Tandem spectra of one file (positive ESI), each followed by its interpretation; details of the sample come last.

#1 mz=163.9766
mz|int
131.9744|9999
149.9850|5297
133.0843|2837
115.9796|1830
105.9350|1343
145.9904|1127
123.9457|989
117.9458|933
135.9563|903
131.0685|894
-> Probably not a sample metabolite as such: iron adduct ion, FeC3H8O4+. RT = 134 s

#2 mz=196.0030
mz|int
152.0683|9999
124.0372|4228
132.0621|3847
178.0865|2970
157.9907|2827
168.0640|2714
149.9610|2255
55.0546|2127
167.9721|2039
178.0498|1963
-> Probably not a sample metabolite as such: iron adduct ion, FeC4H12O5+. This scan alone may not settle the call. RT = 134 s

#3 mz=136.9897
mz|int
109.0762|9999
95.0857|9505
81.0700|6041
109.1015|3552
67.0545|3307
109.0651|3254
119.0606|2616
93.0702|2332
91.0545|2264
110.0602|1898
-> No formula scored well. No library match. RT = 135 s

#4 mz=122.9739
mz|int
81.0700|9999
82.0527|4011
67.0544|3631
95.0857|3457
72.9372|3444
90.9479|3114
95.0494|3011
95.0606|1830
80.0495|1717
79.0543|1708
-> Neutral losses: CH4O to 90.9479. No formula scored well. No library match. RT = 135 s

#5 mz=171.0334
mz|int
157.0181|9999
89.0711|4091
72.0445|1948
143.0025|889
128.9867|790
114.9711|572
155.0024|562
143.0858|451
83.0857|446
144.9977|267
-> Probably not a sample metabolite as such: calcium adduct ion, CaC7H10NNa+. RT = 136 s

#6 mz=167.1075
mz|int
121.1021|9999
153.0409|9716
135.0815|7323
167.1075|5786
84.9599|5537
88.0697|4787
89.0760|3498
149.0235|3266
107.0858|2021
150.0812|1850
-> Ion C10H15O2+, likely [M+H]+ of C10H14O2; structure open. RT = 136 s

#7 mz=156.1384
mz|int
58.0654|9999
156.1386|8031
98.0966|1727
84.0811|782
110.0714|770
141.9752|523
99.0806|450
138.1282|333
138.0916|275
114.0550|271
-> [M+H]+ of C9H17NO, probably Triacetonamine, CC1(C)CC(=O)CC(C)(C)N1. RT = 137 s.
Peak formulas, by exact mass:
  m/z 156.1386 C9H18NO+ (precursor)
  m/z 99.0806 C6H11O+ (C3H7N lost)
  m/z 98.0966 C6H12N+ (C3H6O lost)
  m/z 84.0811 C5H10N+ tetrahydropyridinium (piperidine type)
  m/z 58.0654 C3H8N+ (C6H10O lost)
Ranked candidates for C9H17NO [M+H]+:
  Triacetonamine, CC1(C)CC(=O)CC(C)(C)N1 0.71
  none of these 0.29

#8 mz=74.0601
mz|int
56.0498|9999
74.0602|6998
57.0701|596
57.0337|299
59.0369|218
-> Ion C3H8NO+, likely [M+H]+ of C3H7NO; structure open. RT = 137 s.
Peak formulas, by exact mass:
  m/z 74.0602 C3H8NO+ (precursor)
  m/z 56.0498 C3H6N+ (H2O lost)
Ranked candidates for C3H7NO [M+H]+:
  Aminoacetone, CC(=O)CN 0.28
  none of these 0.72

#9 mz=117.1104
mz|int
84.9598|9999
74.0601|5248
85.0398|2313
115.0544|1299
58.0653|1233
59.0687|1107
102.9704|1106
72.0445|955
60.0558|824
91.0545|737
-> Tentative composition C6H14NO+. The selected precursor is its M+1 isotope peak. RT = 138 s

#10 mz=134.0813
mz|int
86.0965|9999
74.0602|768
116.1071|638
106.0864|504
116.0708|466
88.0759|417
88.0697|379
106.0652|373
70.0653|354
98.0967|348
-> Composition C5H12NO3+; not identified further. RT = 139 s

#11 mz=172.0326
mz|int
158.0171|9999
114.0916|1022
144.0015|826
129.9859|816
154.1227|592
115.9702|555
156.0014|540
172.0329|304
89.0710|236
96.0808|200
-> Likely metal adduct ion. RT = 139 s

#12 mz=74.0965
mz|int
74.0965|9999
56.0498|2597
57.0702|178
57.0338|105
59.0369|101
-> Tentative composition C4H12N+. Possibly formed in the source. RT = 139 s

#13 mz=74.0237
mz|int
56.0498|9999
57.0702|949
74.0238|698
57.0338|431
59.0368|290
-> Composition C2H4NO2+; not identified further. Possibly formed in the source. RT = 141 s

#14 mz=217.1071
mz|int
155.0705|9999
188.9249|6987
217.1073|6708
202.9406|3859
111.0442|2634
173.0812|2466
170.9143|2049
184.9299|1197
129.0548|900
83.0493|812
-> Ion C10H17O5+, likely [M+H]+ of C10H16O5; structure open. RT = 142 s.
Peak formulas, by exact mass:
  m/z 217.1073 C10H17O5+ (precursor)
  m/z 173.0812 C8H13O4+ (C2H4O lost)
  m/z 155.0705 C8H11O3+ (C2H6O2 lost)
  m/z 129.0548 C6H9O3+ (C4H8O2 lost)
  m/z 111.0442 C6H7O2+
  m/z 83.0493 C5H7O+
Ranked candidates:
  Lactone G (AA-DEG), O=C1CCCCC(=O)OCCOCCO1 as [M+H]+ 0.21
  bis(2-hydroxyethyl) hexanedioate, O=C(CCCCC(=O)OCCO)OCCO as [M+H-H2O]+ 0.06
  none of these 0.73

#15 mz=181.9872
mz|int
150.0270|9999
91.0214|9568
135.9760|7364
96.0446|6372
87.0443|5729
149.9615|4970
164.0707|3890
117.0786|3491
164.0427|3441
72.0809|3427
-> Probably not a sample metabolite as such: iron adduct ion, FeC3H10O5+. This scan alone may not settle the call. RT = 142 s

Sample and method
MS platform: Q Exactive HF
Sample: material: river surface water; method: LC-HRMS Q Exactive HF, positive mode; setting: river, Luxembourg monitoring; extract: solid-phase extraction (HLB disk), acetonitrile/water 10:90
Data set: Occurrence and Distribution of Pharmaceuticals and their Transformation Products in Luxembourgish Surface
